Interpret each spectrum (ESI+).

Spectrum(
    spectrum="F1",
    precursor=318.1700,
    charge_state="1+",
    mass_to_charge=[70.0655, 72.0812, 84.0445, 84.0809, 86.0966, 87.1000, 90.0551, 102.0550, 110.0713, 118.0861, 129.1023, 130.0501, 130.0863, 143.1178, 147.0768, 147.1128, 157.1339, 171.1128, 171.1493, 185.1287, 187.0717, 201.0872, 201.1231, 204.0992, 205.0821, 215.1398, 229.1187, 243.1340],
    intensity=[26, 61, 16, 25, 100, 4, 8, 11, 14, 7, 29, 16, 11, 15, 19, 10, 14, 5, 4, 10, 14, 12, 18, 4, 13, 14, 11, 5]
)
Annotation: Small ions: 157.1339 C8H17N2O+, 147.1128 C6H15N2O2+, 143.1178 C7H15N2O+, 130.0863 C6H12NO2+, 130.0501 C5H8NO3+, 129.1023 C6H13N2O+, 118.0861 C5H12NO2+, 110.0713 C5H8N3+, 102.0550 C4H8NO2+, 90.0551 C3H8NO2+, 86.0966 C5H12N+, 84.0809 C5H10N+, 84.0445 C4H6NO+, 72.0812 C4H10N+, 70.0655 C4H8N+. Possible markers: 86.0966 (leucine or isoleucine immonium), 84.0809 (lysine or pipecolate immonium), 84.0445 (glutamate or glutamine fragment). Retention 0.4 min.

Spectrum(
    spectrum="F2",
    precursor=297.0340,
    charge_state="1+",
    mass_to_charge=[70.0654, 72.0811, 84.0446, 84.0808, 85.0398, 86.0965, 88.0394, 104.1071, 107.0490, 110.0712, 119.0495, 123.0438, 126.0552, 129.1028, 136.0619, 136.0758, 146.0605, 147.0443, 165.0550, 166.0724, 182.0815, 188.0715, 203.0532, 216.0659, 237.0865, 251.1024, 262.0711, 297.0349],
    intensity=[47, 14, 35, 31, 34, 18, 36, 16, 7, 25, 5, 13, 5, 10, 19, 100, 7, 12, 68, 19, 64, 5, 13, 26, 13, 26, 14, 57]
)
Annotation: Small ions: 88.0394 C3H6NO2+, 86.0965 C5H12N+, 85.0398 C3H5N2O+, 84.0808 C5H10N+, 84.0446 C4H6NO+, 72.0811 C4H10N+, 70.0654 C4H8N+. Possible markers: 86.0965 (leucine or isoleucine immonium), 84.0808 (lysine or pipecolate immonium), 84.0446 (glutamate or glutamine fragment). Retention 0.4 min.

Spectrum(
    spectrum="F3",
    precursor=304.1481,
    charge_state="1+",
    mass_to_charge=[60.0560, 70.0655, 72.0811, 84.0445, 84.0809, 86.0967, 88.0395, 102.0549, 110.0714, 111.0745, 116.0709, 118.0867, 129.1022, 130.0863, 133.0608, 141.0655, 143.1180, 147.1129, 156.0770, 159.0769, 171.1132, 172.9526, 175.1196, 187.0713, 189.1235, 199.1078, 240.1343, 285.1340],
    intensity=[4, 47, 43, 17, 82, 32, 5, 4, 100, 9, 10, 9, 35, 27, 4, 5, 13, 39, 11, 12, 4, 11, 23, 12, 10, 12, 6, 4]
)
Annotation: Tentative composition C15H19N4O3+. What was isolated is the M+1 isotope of that ion. Retention 0.4 min.

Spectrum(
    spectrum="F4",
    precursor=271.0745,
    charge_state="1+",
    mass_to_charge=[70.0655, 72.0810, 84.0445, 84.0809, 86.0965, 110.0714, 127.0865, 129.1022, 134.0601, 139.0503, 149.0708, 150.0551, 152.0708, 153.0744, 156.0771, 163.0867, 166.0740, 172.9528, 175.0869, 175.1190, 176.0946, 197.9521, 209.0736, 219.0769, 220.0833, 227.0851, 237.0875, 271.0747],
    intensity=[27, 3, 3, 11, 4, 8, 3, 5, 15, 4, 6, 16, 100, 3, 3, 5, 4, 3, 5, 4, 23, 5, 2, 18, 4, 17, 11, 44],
    ann=["C4H8N+", "", "", "C5H10N+ (loss of C6H5NO4S)", "", "", "", "", "C8H8NO+ (loss of C3H7NO3S)", "C6H7N2O2+ (loss of C5H8O2S)", "C8H9N2O+ (loss of C3H6O3S)", "C8H8NO2+ (loss of C3H7NO2S)", "C8H10NO2+ (loss of C3H5NO2S)", "", "", "C9H11N2O+ (loss of C2H4O3S)", "", "", "C10H11N2O+ (loss of CH4O3S)", "", "C10H12N2O+•", "", "", "C11H11N2O3+ (loss of H4OS)", "", "C10H15N2O2S+ (loss of CO2)", "C11H13N2O4+ (loss of H2S)", "precursor"]
)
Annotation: Ion C11H15N2O4S+, likely [M+H]+ of C11H14N2O4S; structure open. Retention 0.4 min.
Structure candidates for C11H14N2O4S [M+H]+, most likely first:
Cc1ncc(CO)c(C2NC(C(=O)O)CS2)c1O: 0.23
Cc1ncc(CO)c(C=NC(CS)C(=O)O)c1O (in silico): 0.04
none of these: 0.73

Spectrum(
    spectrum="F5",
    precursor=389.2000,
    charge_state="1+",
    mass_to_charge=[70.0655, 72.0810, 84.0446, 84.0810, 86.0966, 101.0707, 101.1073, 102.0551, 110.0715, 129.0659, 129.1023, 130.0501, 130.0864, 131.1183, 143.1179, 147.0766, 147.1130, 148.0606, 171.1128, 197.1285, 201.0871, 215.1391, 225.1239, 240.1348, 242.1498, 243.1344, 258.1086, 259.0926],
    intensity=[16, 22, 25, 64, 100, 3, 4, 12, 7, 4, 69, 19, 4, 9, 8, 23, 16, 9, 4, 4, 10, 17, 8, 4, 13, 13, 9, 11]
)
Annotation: Small ions: 148.0606 C5H10NO4+, 147.1130 C6H15N2O2+, 147.0766 C5H11N2O3+, 143.1179 C7H15N2O+, 131.1183 C6H15N2O+, 130.0501 C5H8NO3+, 129.1023 C6H13N2O+, 110.0715 C5H8N3+, 102.0551 C4H8NO2+, 86.0966 C5H12N+, 84.0810 C5H10N+, 84.0446 C4H6NO+, 72.0810 C4H10N+, 70.0655 C4H8N+. Possible markers: 86.0966 (leucine or isoleucine immonium), 84.0810 (lysine or pipecolate immonium), 84.0446 (glutamate or glutamine fragment). Retention 0.4 min.

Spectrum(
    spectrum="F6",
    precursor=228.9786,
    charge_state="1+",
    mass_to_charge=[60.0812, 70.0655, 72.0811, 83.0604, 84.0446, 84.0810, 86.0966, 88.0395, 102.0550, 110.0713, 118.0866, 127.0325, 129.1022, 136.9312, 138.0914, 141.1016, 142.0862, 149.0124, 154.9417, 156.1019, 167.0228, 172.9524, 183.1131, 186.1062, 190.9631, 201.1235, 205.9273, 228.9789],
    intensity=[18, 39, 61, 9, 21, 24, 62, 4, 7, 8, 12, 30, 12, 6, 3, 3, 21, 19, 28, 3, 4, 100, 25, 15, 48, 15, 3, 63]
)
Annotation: Likely inorganic or metal-containing ion. This scan alone may not settle the call. Retention 0.4 min.

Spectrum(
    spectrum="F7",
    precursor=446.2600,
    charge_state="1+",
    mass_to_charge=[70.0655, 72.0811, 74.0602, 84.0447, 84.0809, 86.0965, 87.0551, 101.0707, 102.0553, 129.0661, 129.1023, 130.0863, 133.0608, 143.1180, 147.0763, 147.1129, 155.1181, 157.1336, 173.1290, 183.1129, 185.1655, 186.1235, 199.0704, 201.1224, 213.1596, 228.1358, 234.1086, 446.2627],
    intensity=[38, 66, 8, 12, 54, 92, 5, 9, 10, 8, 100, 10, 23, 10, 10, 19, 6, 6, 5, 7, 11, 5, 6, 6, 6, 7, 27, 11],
    ann=["C4H8N+", "C4H10N+", "C3H8NO+", "C4H6NO+", "C5H10N+", "C5H12N+", "C3H7N2O+", "C4H9N2O+", "C4H8NO2+", "C5H9N2O2+", "C6H13N2O+", "C6H12NO2+", "C4H9N2O3+", "C7H15N2O+", "C5H11N2O3+", "C6H15N2O2+", "C8H15N2O+", "C8H17N2O+", "C8H17N2O2+", "C9H15N2O2+", "C10H21N2O+", "C8H16N3O2+", "", "", "C11H21N2O2+", "", "C8H16N3O5+", "precursor"]
)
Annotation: Ion C19H36N5O7+, likely [M+H]+ of C19H35N5O7; structure open. Retention 0.4 min.

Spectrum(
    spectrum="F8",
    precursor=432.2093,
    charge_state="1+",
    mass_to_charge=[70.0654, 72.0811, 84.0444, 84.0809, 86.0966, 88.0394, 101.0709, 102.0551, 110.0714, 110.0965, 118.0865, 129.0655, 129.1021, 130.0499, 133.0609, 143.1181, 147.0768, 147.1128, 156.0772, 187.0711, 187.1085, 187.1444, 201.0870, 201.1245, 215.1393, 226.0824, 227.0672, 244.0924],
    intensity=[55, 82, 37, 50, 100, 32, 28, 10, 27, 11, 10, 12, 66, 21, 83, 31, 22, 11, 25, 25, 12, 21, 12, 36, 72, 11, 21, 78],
    ann=["C4H8N+", "C4H10N+", "C4H6NO+", "C5H10N+", "C5H12N+", "C3H6NO2+", "C4H9N2O+", "C4H8NO2+", "C5H8N3+", "C7H12N+", "C5H12NO2+", "C5H9N2O2+", "C6H13N2O+", "C5H8NO3+", "C4H9N2O3+", "C7H15N2O+", "C5H11N2O3+", "C6H15N2O2+", "C6H10N3O2+", "C7H11N2O4+", "C8H15N2O3+", "C9H19N2O2+", "C8H13N2O4+", "C9H17N2O3+", "C10H19N2O3+", "C9H12N3O4+", "C9H11N2O5+", "C9H14N3O5+ (loss of C8H16N2O3)"]
)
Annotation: Ion C17H30N5O8+, likely [M+H]+ of C17H29N5O8; structure open. Retention 0.4 min.
Structure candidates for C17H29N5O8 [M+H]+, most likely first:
CC(NC(=O)C(CCC(N)=O)NC(=O)C(N)CC(=O)O)C(=O)NC(C(=O)O)C(C)C (in silico): 0.15
none of these: 0.85

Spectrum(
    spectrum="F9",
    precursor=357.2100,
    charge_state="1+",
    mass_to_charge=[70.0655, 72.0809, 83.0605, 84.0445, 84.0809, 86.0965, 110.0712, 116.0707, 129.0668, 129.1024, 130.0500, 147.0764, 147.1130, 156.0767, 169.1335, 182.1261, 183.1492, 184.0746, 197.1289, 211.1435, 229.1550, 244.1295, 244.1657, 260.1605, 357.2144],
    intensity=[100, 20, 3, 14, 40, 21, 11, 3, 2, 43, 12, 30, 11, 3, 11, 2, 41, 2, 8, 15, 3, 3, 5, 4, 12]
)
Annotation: Small ions: 169.1335 C9H17N2O+, 147.1130 C6H15N2O2+, 147.0764 C5H11N2O3+, 130.0500 C5H8NO3+, 129.1024 C6H13N2O+, 110.0712 C5H8N3+, 86.0965 C5H12N+, 84.0809 C5H10N+, 84.0445 C4H6NO+, 72.0809 C4H10N+, 70.0655 C4H8N+. Possible markers: 84.0809 (lysine or pipecolate immonium), 70.0655 (proline immonium). Retention 0.4 min.

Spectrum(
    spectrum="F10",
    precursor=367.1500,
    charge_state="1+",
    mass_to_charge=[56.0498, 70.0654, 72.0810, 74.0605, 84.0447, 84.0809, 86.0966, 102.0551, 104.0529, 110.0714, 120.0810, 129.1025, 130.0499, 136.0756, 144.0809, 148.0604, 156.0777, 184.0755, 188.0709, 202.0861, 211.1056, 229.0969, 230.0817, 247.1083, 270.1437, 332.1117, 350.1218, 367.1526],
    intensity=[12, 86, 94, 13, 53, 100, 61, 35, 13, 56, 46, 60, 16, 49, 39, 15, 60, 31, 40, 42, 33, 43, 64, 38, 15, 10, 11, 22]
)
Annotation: Tentative formulas, best first: C17H23N2O7+, score 0.86. If C17H23N2O7+: fragment formulas: 247.1083 C13H15N2O3+, 230.0817 C13H12NO3+, 229.0969 C13H13N2O2+, 202.0861 C12H12NO2+, 188.0709 C11H10NO2+, 184.0755 C12H10NO+, 148.0604 C5H10NO4+, 144.0809 C10H10N+, 136.0756 C8H10NO+, 130.0499 C5H8NO3+, 129.1025 C6H13N2O+, 120.0810 C8H10N+, 102.0551 C4H8NO2+, 86.0966 C5H12N+, 84.0809 C5H10N+, 84.0447 C4H6NO+, 74.0605 C3H8NO+, 72.0810 C4H10N+, 70.0654 C4H8N+, 56.0498 C3H6N+. Retention 0.4 min.

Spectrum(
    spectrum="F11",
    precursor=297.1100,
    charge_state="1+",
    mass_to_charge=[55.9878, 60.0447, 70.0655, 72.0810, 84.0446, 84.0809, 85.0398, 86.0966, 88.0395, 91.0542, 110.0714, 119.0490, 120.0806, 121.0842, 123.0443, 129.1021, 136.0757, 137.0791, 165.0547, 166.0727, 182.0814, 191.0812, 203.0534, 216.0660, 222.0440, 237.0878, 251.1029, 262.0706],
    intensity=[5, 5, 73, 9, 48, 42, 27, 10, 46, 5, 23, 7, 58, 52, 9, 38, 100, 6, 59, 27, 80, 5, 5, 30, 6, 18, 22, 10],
    ann=["", "C2H6NO+", "C4H8N+", "C4H10N+", "C4H6NO+", "C5H10N+", "C3H5N2O+", "C5H12N+", "C3H6NO2+", "C7H7+", "", "C8H7O+ (loss of C5H10N2O5)", "C8H10N+ (loss of C5H7NO6)", "", "C7H7O2+ (loss of C6H10N2O4)", "C6H13N2O+ (loss of C7H4O5)", "C8H10NO+ (loss of C5H7NO5)", "", "C9H9O3+ (loss of C4H8N2O3)", "", "C9H12NO3+ (loss of C4H5NO3)", "C10H11N2O2+ (loss of C3H6O4)", "", "C12H10NO3+ (loss of CH7NO3)", "", "C11H13N2O4+ (loss of C2H4O2)", "C12H15N2O4+ (loss of CH2O2)", "C13H12NO5+ (loss of H2O + NH3)"]
)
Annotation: Ion C13H17N2O6+, likely [M+H]+ of C13H16N2O6; structure open. Retention 0.4 min.

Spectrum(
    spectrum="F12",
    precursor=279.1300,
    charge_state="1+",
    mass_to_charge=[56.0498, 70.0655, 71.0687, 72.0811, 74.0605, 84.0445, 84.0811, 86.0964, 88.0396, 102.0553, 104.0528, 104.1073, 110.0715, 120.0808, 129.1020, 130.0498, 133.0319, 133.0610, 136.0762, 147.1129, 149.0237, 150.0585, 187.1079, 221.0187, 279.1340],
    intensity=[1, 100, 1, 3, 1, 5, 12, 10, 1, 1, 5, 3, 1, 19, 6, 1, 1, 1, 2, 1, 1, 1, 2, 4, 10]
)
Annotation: Tentative formulas, best first: C9H19N4O6+, score 0.52. The first would be C9H18N4O6 as [M+H]+. If C9H19N4O6+: fragment formulas: 129.1020 C6H13N2O+, 120.0808 C8H10N+, 86.0964 C5H12N+, 84.0811 C5H10N+, 84.0445 C4H6NO+, 70.0655 C4H8N+. Retention 0.4 min.

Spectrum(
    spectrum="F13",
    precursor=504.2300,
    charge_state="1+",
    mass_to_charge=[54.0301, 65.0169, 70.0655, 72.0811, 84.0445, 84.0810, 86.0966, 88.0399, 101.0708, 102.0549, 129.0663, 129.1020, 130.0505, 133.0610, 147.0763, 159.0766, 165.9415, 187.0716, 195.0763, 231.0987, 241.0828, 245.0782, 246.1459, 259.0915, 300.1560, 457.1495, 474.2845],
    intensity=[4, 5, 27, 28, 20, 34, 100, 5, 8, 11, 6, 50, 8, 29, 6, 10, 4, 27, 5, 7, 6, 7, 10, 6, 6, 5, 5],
    ann=["", "", "C4H8N+", "C4H10N+", "C4H6NO+", "C5H10N+", "C5H12N+", "C3H6NO2+", "C4H9N2O+", "C4H8NO2+", "C5H9N2O2+", "C6H13N2O+", "C5H8NO3+", "C4H9N2O3+", "C5H11N2O3+", "C6H11N2O3+", "", "C7H11N2O4+", "C9H11N2O3+", "C9H15N2O5+", "C10H13N2O5+", "", "C10H20N3O4+", "", "C13H22N3O5+", "", ""]
)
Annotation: Tentative composition C20H34N5O10+. Retention 0.5 min.

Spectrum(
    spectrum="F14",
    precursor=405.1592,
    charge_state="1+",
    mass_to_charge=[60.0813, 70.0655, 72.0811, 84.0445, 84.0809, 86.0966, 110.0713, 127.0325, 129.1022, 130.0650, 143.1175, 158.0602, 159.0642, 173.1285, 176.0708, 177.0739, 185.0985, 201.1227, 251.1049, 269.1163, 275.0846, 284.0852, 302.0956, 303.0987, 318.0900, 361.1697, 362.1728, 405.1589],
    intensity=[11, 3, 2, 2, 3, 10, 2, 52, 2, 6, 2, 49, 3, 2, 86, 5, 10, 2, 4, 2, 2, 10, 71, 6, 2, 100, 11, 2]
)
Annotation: Losses from the precursor: CO2 to 361.1697. Tentative formulas, best first: C19H25N4O4S+, score 0.72. The first would be C19H24N4O4S as [M+H]+. If C19H25N4O4S+: fragments: 361.1697 C18H25N4O2S+, 302.0956 C15H16N3O2S+, 284.0852 C15H14N3OS+, 176.0708 C10H10NO2+, 158.0602 C10H8NO+, 130.0650 C9H8N+, 127.0325 C5H7N2S+, 86.0966 C5H12N+, 60.0813 C3H10N+. Retention 0.5 min.

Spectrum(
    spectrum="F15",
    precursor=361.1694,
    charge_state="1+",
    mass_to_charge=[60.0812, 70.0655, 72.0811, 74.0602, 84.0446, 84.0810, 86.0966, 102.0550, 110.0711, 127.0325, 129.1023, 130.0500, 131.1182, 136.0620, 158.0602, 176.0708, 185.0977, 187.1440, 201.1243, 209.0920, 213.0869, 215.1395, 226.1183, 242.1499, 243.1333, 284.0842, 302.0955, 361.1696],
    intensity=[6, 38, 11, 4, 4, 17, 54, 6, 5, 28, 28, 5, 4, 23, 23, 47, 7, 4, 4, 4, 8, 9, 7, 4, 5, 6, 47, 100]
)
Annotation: Losses from the precursor: C3H9N to 302.0955. Small ions: 136.0620 C5H6N5+, 131.1182 C6H15N2O+, 130.0500 C5H8NO3+, 129.1023 C6H13N2O+, 110.0711 C5H8N3+, 102.0550 C4H8NO2+, 86.0966 C5H12N+, 84.0810 C5H10N+, 84.0446 C4H6NO+, 74.0602 C3H8NO+, 72.0811 C4H10N+, 70.0655 C4H8N+, 60.0812 C3H10N+. Possible markers: 136.0620 (protonated adenine), 86.0966 (leucine or isoleucine immonium), 84.0810 (lysine or pipecolate immonium). Retention 0.5 min.

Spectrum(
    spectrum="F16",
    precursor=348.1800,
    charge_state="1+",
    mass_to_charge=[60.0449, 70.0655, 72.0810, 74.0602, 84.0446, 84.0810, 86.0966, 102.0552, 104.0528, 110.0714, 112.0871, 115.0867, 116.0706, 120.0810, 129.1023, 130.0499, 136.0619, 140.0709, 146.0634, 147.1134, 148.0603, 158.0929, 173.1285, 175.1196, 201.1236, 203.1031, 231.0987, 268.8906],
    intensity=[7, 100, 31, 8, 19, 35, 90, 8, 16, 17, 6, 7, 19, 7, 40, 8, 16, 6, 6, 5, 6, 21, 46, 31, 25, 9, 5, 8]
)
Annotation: Small ions: 173.1285 C8H17N2O2+, 158.0929 C6H12N3O2+, 147.1134 C6H15N2O2+, 140.0709 C7H10NO2+, 136.0619 C5H6N5+, 130.0499 C5H8NO3+, 129.1023 C6H13N2O+, 120.0810 C8H10N+, 116.0706 C5H10NO2+, 115.0867 C5H11N2O+, 112.0871 C5H10N3+, 110.0714 C5H8N3+, 102.0552 C4H8NO2+, 86.0966 C5H12N+, 84.0810 C5H10N+, 84.0446 C4H6NO+, 74.0602 C3H8NO+, 72.0810 C4H10N+, 70.0655 C4H8N+, 60.0449 C2H6NO+. Possible markers: 136.0619 (protonated adenine), 110.0714 (histidine immonium), 86.0966 (leucine or isoleucine immonium). Retention 0.5 min.

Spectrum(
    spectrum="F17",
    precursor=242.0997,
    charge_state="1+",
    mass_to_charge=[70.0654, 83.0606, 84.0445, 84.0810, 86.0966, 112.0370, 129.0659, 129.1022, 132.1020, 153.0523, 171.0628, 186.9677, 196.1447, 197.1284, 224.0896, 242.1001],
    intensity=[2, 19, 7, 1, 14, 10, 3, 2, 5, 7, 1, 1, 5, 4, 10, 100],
    ann=["C4H8N+ (loss of C5H9NaO5)", "", "C4H6NO+ (loss of C5H11NaO4)", "C5H10N+ (loss of C4H7NaO5)", "C5H12N+ (loss of C4H5NaO5)", "C3H7NNaO2+ (loss of C6H10O3)", "", "", "C6H14NO2+ (loss of C3H3NaO3)", "C6H10NaO3+ (loss of C3H7NO2)", "C6H12NaO4+ (loss of C3H5NO)", "", "", "", "C9H15NNaO4+ (loss of H2O)", "precursor"]
)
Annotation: Likely pantothenic acid, CC(C)(CO)C(O)C(=O)NCCC(=O)O (C9H17NO5, [M+Na]+). Class: Organooxygen compounds. Retention 0.5 min.
Structure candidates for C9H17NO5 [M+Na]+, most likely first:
pantothenic acid, CC(C)(CO)C(O)C(=O)NCCC(=O)O: 0.88
none of these: 0.12

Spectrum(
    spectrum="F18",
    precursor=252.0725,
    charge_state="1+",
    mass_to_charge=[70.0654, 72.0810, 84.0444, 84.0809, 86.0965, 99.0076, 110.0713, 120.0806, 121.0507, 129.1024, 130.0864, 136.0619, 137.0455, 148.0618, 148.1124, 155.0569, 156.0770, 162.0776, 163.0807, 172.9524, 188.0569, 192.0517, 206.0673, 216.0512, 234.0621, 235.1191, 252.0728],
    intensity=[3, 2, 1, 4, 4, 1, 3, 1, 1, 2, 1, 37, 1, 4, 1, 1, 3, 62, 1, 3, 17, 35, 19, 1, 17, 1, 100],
    ann=["", "", "", "", "", "", "C5H8N3+ (loss of C4H2N2O4)", "", "", "", "", "C5H6N5+ (loss of C4H4O4)", "", "C6H6N5+ (loss of C3H4O4)", "", "", "C6H10N3O2+ (loss of C3N2O2)", "C7H8N5+ (loss of C2H2O4)", "", "", "C8H6N5O+ (loss of CH2O2 + H2O)", "C7H6N5O2+ (loss of C2H4O2)", "C8H8N5O2+ (loss of CH2O2)", "", "C9H8N5O3+ (loss of H2O)", "", "precursor"]
)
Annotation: [M+H]+ of C9H9N5O4; best candidate, uncertain: 2-(9H-purin-6-ylamino)butanedioic acid, O=C(O)CC(Nc1ncnc2[nH]cnc12)C(=O)O. Retention 0.5 min.
Structure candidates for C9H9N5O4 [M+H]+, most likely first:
2-(9H-purin-6-ylamino)butanedioic acid, O=C(O)CC(Nc1ncnc2[nH]cnc12)C(=O)O: 0.70
none of these: 0.30

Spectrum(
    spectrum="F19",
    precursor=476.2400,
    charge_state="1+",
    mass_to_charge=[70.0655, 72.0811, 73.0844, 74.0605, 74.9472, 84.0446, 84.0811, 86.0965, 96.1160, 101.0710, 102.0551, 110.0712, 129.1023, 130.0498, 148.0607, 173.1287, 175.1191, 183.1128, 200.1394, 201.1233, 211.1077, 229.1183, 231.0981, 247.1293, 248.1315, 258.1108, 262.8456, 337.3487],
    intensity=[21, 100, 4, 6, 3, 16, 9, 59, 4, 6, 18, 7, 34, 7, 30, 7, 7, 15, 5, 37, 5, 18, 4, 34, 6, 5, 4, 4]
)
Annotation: Small ions: 173.1287 C8H17N2O2+, 148.0607 C5H10NO4+, 130.0498 C5H8NO3+, 129.1023 C6H13N2O+, 110.0712 C5H8N3+, 102.0551 C4H8NO2+, 101.0710 C4H9N2O+, 86.0965 C5H12N+, 84.0811 C5H10N+, 84.0446 C4H6NO+, 74.0605 C3H8NO+, 72.0811 C4H10N+, 70.0655 C4H8N+. Possible markers: 86.0965 (leucine or isoleucine immonium), 84.0446 (glutamate or glutamine fragment), 70.0655 (proline immonium). Tentative formulas, best first: C24H34N3O7+, score 0.10. Retention 0.5 min.

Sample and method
Organism or sample type: Mus musculus
MS platform: Q Exactive
Method: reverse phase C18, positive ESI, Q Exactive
Material: jejunum
Extract: methanol-water (1:1)
Title: ABX 3D Mouse Plates 1-16
Tags: 3DMouse
